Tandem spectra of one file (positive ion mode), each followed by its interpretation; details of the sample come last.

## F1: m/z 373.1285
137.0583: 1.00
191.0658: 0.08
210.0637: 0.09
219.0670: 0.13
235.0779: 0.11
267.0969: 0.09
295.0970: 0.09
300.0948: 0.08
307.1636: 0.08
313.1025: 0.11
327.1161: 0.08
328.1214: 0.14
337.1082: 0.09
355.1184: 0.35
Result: Best ion formula, uncertain: C20H21O7+. Observed at 3.2 min.

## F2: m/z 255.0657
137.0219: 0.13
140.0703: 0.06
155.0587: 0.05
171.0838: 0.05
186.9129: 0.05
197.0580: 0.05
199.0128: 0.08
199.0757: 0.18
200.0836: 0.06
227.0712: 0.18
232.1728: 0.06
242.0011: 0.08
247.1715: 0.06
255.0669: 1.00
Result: Ion formula C15H11O4+; adduct and structure open. Observed at 3.3 min.

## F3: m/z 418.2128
120.0811: 0.09 = C8H10N+
132.0434: 0.06
219.0929: 0.10 = C15H11N2+
233.1144: 0.07
235.1196: 0.06
236.1300: 0.08 = C13H18NO3+
249.1341: 0.11
294.1377: 0.74 = C18H18N2O2+•
295.1373: 0.20 = C22H17N+•
389.7151: 0.07
414.7191: 0.07
416.2823: 0.11
416.3193: 0.08
418.2146: 1.00 = C25H28N3O3+ (precursor)
Result: Best ion formula, uncertain: C25H28N3O3+. This scan alone may not settle the call. Observed at 3.4 min.

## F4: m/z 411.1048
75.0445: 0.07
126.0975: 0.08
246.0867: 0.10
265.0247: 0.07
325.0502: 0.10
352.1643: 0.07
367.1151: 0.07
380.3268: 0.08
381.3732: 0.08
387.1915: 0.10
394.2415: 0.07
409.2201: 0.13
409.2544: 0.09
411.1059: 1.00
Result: Best ion formula, uncertain: C20H20NaO8+. Another ion of the same compound would help confirm this. Observed at 3.4 min.

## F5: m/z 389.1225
149.0616: 0.20
150.0651: 0.06
161.0619: 0.08
177.0163: 0.12
181.0511: 0.07 = C9H9O4+
195.0651: 0.37 = C10H11O4+
203.0690: 0.23
209.0445: 0.06 = C10H9O5+
253.0897: 0.07
280.0773: 0.06
311.0931: 0.21 = C18H15O5+ (loss of C2H6O3)
327.1344: 0.07
371.1143: 1.00 = C20H19O7+ (loss of H2O)
372.1173: 0.28
Result: Best ion formula, uncertain: C20H21O8+. This scan alone may not settle the call. Observed at 3.5 min.

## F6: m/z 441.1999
117.9948: 0.13
120.0060: 0.10
140.0699: 0.18 = C7H10NO2+
145.0309: 0.20
177.0563: 1.00 = C10H9O3+
228.0931: 0.11 = C18H12+•
265.1546: 0.34 = C14H21N2O3+
329.9552: 0.10
352.9109: 0.10
365.0139: 0.11
430.1095: 0.10
439.2390: 0.11
439.4153: 0.10
441.2008: 0.50 = C24H29N2O6+ (precursor)
Result: Tentatively Diferuloyl putrescine, COc1cc(C=CC(=O)NCCCCNC(=O)C=Cc2ccc(O)c(OC)c2)ccc1O or a related isomer (C24H28N2O6, [M+H]+). This scan alone may not settle the call. Observed at 3.5 min.
Possible structures for C24H28N2O6 [M+H]+ (probability): Diferuloyl putrescine, COc1cc(C=CC(=O)NCCCCNC(=O)C=Cc2ccc(O)c(OC)c2)ccc1O 36%; COc1ccc(C=CC(=O)NCCCCNC(=O)C=Cc2ccc(OC)c(O)c2)cc1O 10%; COc1cc(C=CC(=O)NCCCCNC(=O)C=Cc2cccc(O)c2OC)ccc1O 3%; other 51%

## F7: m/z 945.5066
115.0408: 0.16
141.0180: 0.35 = C6H5O4+
163.0608: 0.33 = C6H11O5+
339.0919: 0.23 = C12H19O11+
403.3407: 0.17 = C23H47O5+
421.3455: 0.69 = C30H45O+
422.3525: 0.18 = C30H46O+•
423.3613: 0.19 = C30H47O+
439.3562: 1.00 = C30H47O2+
440.3582: 0.20
441.3654: 0.14
590.4097: 0.17
783.4734: 0.14
945.5130: 0.53 = C47H77O19+ (precursor)
Result: Tentatively CC1(C)CC2C3=CCC4C5(C)CCC(OC6OC(C(=O)O)C(O)C(O)C6OC6OC(CO)C(O)C(O)C6O)C(C)(CO)C5CCC4(C)C3(C)CCC2(C)C(O)C1OC1OCC(O)C(O)C1O or a related isomer (C47H76O19, [M+H]+). Observed at 3.6 min.
Possible structures for C47H76O19 [M+H]+ (probability): Kudzusaponin SA2, CC1(C)CC2C3=CCC4C5(C)CCC(OC6OC(C(=O)O)C(O)C(O)C6OC6OC(CO)C(O)C(O)C6O)C(C)(CO)C5CCC4(C)C3(C)CCC2(C)C(OC2OCC(O)C(O)C2O)C1O 20%; CC1(C)CC2C3=CCC4C5(C)CCC(OC6OC(C(=O)O)C(O)C(O)C6OC6OC(CO)C(O)C(O)C6O)C(C)(CO)C5CCC4(C)C3(C)CCC2(C)C(O)C1OC1OCC(O)C(O)C1O 3%; other 77%

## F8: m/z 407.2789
157.1010: 0.19 = C12H13+
159.1188: 0.16
191.1062: 0.26 = C12H15O2+
197.1339: 0.17 = C15H17+
203.1047: 0.18
210.1190: 0.10
307.2411: 0.12 = C23H31+
325.2575: 0.29
335.2361: 0.18 = C24H31O+ (loss of H8O4)
353.2475: 1.00 = C24H33O2+ (loss of 3 H2O)
354.2447: 0.11
371.2582: 0.65 = C24H35O3+ (loss of 2 H2O)
372.2683: 0.22 = C24H36O3+•
407.2786: 0.44 = C24H39O5+ (precursor)
Result: [M+H]+ of C24H38O5; probably 3-alpha-7-beta-12-keto, CC(CCC(=O)O)C1CCC2C3C(O)CC4CC(O)CCC4(C)C3CC(=O)C12C or a near isomer. Likely class: Steroids and steroid derivatives. Observed at 3.6 min.
Possible structures for C24H38O5 [M+H]+ (probability): 3-alpha-7-beta-12-keto, CC(CCC(=O)O)C1CCC2C3C(O)CC4CC(O)CCC4(C)C3CC(=O)C12C 44%; 3alpha,6beta,7beta-Trihydroxy-5beta-chol-22-en-24-oic Acid, CC(C=CC(=O)O)C1CCC2C3C(O)C(O)C4CC(O)CCC4(C)C3CCC12C 8%; 3alpha,9alpha-Dihydroxy-11-oxo-5beta-cholan-24-oic Acid, CC(CCC(=O)O)C1CCC2C3CCC4CC(O)CCC4(C)C3(O)C(=O)CC12C 6%; 3alpha,12beta-Dihydroxy-11-oxo-5beta-cholan-24-oic Acid, CC(CCC(=O)O)C1CCC2C3CCC4CC(O)CCC4(C)C3C(=O)C(O)C12C 6%; CC(CCC(=O)O)C1CCC2C3C(O)CC4CC(O)CCC4(C)C3C(=O)CC12C 6%; other 30%

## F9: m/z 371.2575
95.0854: 0.08 = C7H11+
119.0864: 0.08 = C9H11+
155.0853: 0.08 = C12H11+
157.1032: 0.13
159.1143: 0.15
197.1325: 0.18 = C15H17+
211.1451: 0.17
229.1587: 0.08 = C16H21O+
237.1643: 0.13 = C18H21+
335.2300: 0.09
353.2479: 0.91 = C24H33O2+ (loss of H2O)
354.2482: 0.15
355.2583: 0.09
371.2600: 1.00 = C24H35O3+ (precursor)
Result: Best ion formula, uncertain: C24H35O3+. Observed at 3.6 min.

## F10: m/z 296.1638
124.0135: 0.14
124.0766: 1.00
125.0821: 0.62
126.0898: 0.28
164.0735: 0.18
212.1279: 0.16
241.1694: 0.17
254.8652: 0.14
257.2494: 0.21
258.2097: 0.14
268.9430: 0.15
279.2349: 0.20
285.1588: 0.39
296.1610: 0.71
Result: Fragments with one fitting formula: 125.0821 C5H9N4+, 124.0766 C7H10NO+. No formula scored well. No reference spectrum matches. Observed at 3.6 min.

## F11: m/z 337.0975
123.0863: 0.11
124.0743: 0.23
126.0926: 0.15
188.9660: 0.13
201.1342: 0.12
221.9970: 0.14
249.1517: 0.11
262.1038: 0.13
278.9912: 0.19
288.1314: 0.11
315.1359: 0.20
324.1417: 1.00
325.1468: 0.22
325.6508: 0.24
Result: Fragments with one fitting formula: 126.0926 C7H12NO+. No formula scored well. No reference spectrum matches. Observed at 3.7 min.

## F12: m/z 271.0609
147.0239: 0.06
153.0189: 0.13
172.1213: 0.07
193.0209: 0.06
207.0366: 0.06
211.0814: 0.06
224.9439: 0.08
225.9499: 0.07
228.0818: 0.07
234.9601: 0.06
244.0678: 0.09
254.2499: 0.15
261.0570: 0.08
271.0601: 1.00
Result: Best ion formula, uncertain: C15H11O5+. Observed at 3.8 min.

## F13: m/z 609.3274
124.0787: 0.10
164.0741: 0.11
180.1011: 1.00
181.1053: 0.21
182.0751: 0.11
193.9036: 0.10
212.1293: 0.11 = C11H18NO3+
303.1661: 0.97 = C12H23N4O5+
304.1718: 0.33
482.2342: 0.12 = C31H32NO4+
484.2564: 0.10 = C27H36N2O6+•
557.4791: 0.10
607.3019: 0.12
609.3278: 0.58 = C33H45N4O7+ (precursor)
Result: C33H45N4O7+; most likely C33H44N4O7 as [M+H]+. No structure assigned. Likely class: Tetrapyrroles and derivatives. This scan alone may not settle the call. Observed at 3.8 min.
Possible structures for C33H44N4O7 [M+H]+ (probability): CCC1=C(C)C(Cc2[nH]c(Cc3[nH]c(CC4NC(=O)C(C)=C4CCO)c(C)c3CCC(=O)O)c(CCC(=O)O)c2C)NC1=O 22%; CC=C1C(=O)NC(Cc2[nH]c(Cc3[nH]c(=CC4NC(=O)C(C)C4CC)c(=CO)c3CCC(=O)O)c(CCC(=O)O)c2C)C1C 3%; CCC1C(=O)NC(Cc2[nH]c(Cc3[nH]c(C=C4NC(=O)C(C)C4CC)c(C)c3CCC(=O)O)c(CCC(=O)O)c2C)C1=CO 3%; other 72%

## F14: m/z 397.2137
91.0586: 0.08
162.0930: 0.06
175.1471: 0.07
194.1017: 0.08
194.9366: 0.08
199.0718: 0.08 = C8H11N2O4+
231.0467: 0.07
245.0844: 0.09
255.1794: 0.07
272.1284: 1.00 = C16H18NO3+
273.1331: 0.17
290.0211: 0.08
314.8941: 0.07
395.2344: 0.08
Result: C23H29N2O4+; most likely C23H28N2O4 as [M+H]+. No structure assigned. Observed at 3.8 min.

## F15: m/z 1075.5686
85.0305: 0.12
141.0184: 0.14 = C6H5O4+
175.1458: 0.17
243.2092: 0.11
309.0833: 0.12 = C11H17O10+
406.3552: 0.12
423.3612: 1.00 = C30H47O+
424.3643: 0.44
441.3686: 0.18
581.3843: 0.10
599.3854: 0.10
767.4427: 0.11 = C37H67O16+
929.4917: 0.13
1075.5701: 0.37 = C53H87O22+ (precursor)
Result: [M+H]+ of C53H86O22; probably CC1OC(OC2CC(C)(C)CC3C4=CCC5C6(C)CCC(OC7OC(C(=O)O)C(O)C(O)C7OC7OC(CO)C(O)C(O)C7OC7OCC(O)C(O)C7O)C(C)(CO)C6CCC5(C)C4(C)CCC23C)C(O)C(O)C1O or a near isomer. Observed at 3.9 min.
Possible structures for C53H86O22 [M+H]+ (probability): CC1OC(OC2C(OC3C(OC4CCC5(C)C(CCC6(C)C5CC=C5C7CC(C)(C)C(O)C(O)C7(C)CCC56C)C4(C)C)OC(C(=O)O)C(O)C3O)OC(CO)C(O)C2O)C(O)C(O)C1OC1OCC(O)C(O)C1O 9%; CC1OC(OC2CC(C)(C)CC3C4=CCC5C6(C)CCC(OC7OC(C(=O)O)C(O)C(O)C7OC7OC(CO)C(O)C(O)C7OC7OCC(O)C(O)C7O)C(C)(CO)C6CCC5(C)C4(C)CCC23C)C(O)C(O)C1O 7%; CC1OC(OC2C(OC3C(OC4CCC5(C)C(CCC6(C)C5CC=C5C7CC(C)(C)C(O)C(O)C7(C)CCC56C)C4(C)C)OC(C(=O)O)C(O)C3OC3OCC(O)(CO)C3O)OC(CO)C(O)C2O)C(O)C(O)C1O 6%; CC1OC(OC2C(OC3C(OC4CCC5(C)C(CCC6(C)C5CC=C5C7CC(C)(C)CC(O)C7(C)CCC56C)C4(C)CO)OC(C(=O)O)C(O)C3O)OC(CO)C(O)C2OC2OCC(O)C(O)C2O)C(O)C(O)C1O 6%; other 72%

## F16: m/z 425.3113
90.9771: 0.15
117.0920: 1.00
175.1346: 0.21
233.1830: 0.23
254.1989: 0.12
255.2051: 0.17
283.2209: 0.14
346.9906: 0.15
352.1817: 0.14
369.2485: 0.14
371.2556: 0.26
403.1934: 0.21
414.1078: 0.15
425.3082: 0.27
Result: [M+H]+ of C21H44O8, probably PPG (7), CC(O)COC(C)COC(C)COC(C)COC(C)COC(C)COC(C)CO. Much of the strong signal is not assigned to this ion. Observed at 3.9 min.

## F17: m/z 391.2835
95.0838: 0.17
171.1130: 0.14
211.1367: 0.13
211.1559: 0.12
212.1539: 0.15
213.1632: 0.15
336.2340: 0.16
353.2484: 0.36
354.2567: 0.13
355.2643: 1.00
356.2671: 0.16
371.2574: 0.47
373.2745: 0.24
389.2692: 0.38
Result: Best ion formula, uncertain: C24H39O4+. Observed at 3.9 min.

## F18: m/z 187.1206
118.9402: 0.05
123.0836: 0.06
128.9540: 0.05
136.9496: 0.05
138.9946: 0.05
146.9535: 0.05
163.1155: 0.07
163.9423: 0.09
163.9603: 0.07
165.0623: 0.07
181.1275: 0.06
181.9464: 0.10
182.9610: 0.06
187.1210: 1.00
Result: Ion formula C10H16N2Na+; adduct and structure open. Another ion of the same compound would help confirm this. Observed at 4.1 min.

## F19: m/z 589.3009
343.1652: 1.00 = C19H23N2O4+
344.1641: 0.15 = C23H22NO2+
346.1913: 0.11 = C22H24N3O+
348.2095: 0.07
392.2022: 0.05 = C28H26NO+
406.2253: 0.04 = C22H32NO6+
421.2351: 0.04 = C22H33N2O6+
465.2246: 0.15 = C26H31N3O5+•
466.2301: 0.18
467.2398: 0.08
468.2322: 0.05
589.3027: 0.37 = C33H41N4O6+ (precursor)
Result: [M+H]+ of C33H40N4O6, probably C=CC1=C(C)C(CC2=NC(=Cc3[nH]c(CC4NC(=O)C(C)=C4CC)c(C)c3CCC(=O)O)C(CCC(=O)O)=C2C)NC1=O. Likely class: Tetrapyrroles and derivatives. Observed at 4.1 min.
Possible structures for C33H40N4O6 [M+H]+ (probability): C=CC1=C(C)C(CC2=NC(=Cc3[nH]c(CC4NC(=O)C(C)=C4CC)c(C)c3CCC(=O)O)C(CCC(=O)O)=C2C)NC1=O 70%; other 30%

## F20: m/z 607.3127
148.0753: 0.41 = C9H10NO+
166.0865: 1.00 = C9H12NO2+
180.1026: 0.34 = C10H14NO2+
231.1456: 0.14 = C9H19N4O3+
273.1684: 0.19
287.1410: 0.14 = C16H19N2O3+
291.1681: 0.46 = C11H23N4O5+
291.2129: 0.15 = C22H27+
293.1736: 0.14
303.1470: 0.24 = C15H19N4O3+
305.1519: 0.42 = C16H21N2O4+
341.1496: 0.21 = C19H21N2O4+
394.8958: 0.13
607.3137: 0.56 = C33H43N4O7+ (precursor)
Result: Best ion formula, uncertain: C33H43N4O7+. This scan alone may not settle the call. Observed at 4.1 min.

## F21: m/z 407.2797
157.0999: 0.07
175.1142: 0.06
211.1525: 0.06
225.1637: 0.07
252.1859: 0.06
335.2381: 0.11 = C24H31O+ (loss of H8O4)
343.2640: 0.07 = C23H35O2+ (loss of CH2O2 + H2O)
353.2455: 1.00
354.2556: 0.18 = C24H34O2+•
371.2584: 0.58 = C24H35O3+ (loss of 2 H2O)
372.2582: 0.20
389.2701: 0.81 = C24H37O4+ (loss of H2O)
390.2767: 0.24 = C24H38O4+•
407.2756: 0.50 = C24H39O5+ (precursor)
Result: Ion formula C24H39O5+; adduct and structure open. This scan alone may not settle the call. Observed at 4.1 min.

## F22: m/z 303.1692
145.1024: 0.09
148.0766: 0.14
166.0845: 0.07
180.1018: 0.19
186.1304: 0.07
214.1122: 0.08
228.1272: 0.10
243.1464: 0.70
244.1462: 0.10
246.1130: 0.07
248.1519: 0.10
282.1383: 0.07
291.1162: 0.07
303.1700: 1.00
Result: Ion formula C17H23N2O3+; adduct and structure open. This scan alone may not settle the call. Observed at 4.1 min.

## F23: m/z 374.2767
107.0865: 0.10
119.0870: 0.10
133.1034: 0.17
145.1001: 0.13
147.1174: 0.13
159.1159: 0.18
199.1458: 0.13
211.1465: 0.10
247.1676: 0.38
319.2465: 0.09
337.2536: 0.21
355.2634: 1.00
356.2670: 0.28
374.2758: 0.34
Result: Fragments with one fitting formula: 147.1174 C11H15+, 107.0865 C8H11+. No formula scored well. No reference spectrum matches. Observed at 4.2 min.

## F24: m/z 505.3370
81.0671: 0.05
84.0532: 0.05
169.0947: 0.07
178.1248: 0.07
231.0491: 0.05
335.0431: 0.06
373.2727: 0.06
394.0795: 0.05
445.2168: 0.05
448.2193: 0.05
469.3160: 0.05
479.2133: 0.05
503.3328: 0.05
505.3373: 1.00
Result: Ion formula C24H50NaO9+; adduct and structure open. Another ion of the same compound would help confirm this. Observed at 4.2 min.

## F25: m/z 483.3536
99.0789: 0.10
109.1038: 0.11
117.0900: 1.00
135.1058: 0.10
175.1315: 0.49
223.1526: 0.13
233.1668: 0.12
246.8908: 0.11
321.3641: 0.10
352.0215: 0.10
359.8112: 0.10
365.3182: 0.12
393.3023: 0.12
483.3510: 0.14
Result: Ion formula C24H51O9+; adduct and structure open. This scan alone may not settle the call. Observed at 4.2 min.

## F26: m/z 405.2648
119.0803: 0.08
121.0646: 0.11 = C8H9O+
157.0997: 0.10
188.1143: 0.08
211.1478: 0.10 = C16H19+
227.1447: 0.10 = C16H19O+
257.1151: 0.07
285.1813: 0.08
333.2195: 0.20
351.2309: 0.20 = C24H31O2+ (loss of 3 H2O)
369.2424: 1.00 = C24H33O3+ (loss of 2 H2O)
370.2479: 0.19
387.2519: 0.10 = C24H35O4+ (loss of H2O)
405.2658: 0.12 = C24H37O5+ (precursor)
Result: C24H37O5+; most likely C24H36O5 as [M+H]+. No structure assigned. Likely class: Steroids and steroid derivatives. Observed at 4.3 min.

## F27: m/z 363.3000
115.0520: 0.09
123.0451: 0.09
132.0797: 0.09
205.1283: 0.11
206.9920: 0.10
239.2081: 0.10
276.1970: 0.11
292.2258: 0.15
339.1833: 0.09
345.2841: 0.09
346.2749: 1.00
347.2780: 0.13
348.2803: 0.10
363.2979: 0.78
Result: Precursor loses NH3 to 346.2749. Formula candidates: C22H39N2O2+ 0.86. The first would be C22H38N2O2 as [M+H]+. Under C22H39N2O2+: fragments: 346.2749 C22H36NO2+, 292.2258 C18H30NO2+, 276.1970 C17H26NO2+, 123.0451 C7H7O2+. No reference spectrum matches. Observed at 4.4 min.

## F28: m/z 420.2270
124.0755: 0.04 = C7H10NO+
130.0663: 0.19 = C9H8N+
131.0668: 0.08
166.0863: 0.25 = C9H12NO2+
180.1050: 0.04
236.1314: 0.04
280.1177: 0.04
291.1365: 0.05
291.1735: 0.15
292.1794: 0.04
295.1444: 1.00 = C18H19N2O2+
296.1470: 0.22
303.1689: 0.16
Result: Best ion formula, uncertain: C25H30N3O3+. Observed at 4.4 min.

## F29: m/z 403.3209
145.1014: 0.06 = C11H13+
147.1158: 0.06
149.1357: 0.06
197.1323: 0.07 = C15H17+
213.1648: 0.08 = C16H21+
254.1997: 0.09
258.1977: 0.08
281.2263: 0.07
323.2784: 0.07
349.2912: 0.11 = C26H37+ (loss of 3 H2O)
367.3028: 0.21 = C26H39O+ (loss of 2 H2O)
385.3098: 1.00 = C26H41O2+ (loss of H2O)
386.3138: 0.44
403.3218: 0.49 = C26H43O3+ (precursor)
Result: Ion formula C26H43O3+; adduct and structure open. This scan alone may not settle the call. Observed at 4.5 min.

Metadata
Organism: Homo sapiens
Instrument: impact
Study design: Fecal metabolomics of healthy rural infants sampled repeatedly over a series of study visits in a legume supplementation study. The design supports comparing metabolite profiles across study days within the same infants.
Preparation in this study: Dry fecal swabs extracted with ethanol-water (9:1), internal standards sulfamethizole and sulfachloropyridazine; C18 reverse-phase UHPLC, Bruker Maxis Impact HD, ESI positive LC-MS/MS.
Clinical group: healthy
Extract: ethanol-water (9:1)
Method: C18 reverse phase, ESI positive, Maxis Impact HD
Material: feces
Time: day 24
Project: Malawi Legume Study
Tags: Stool, metabolomics
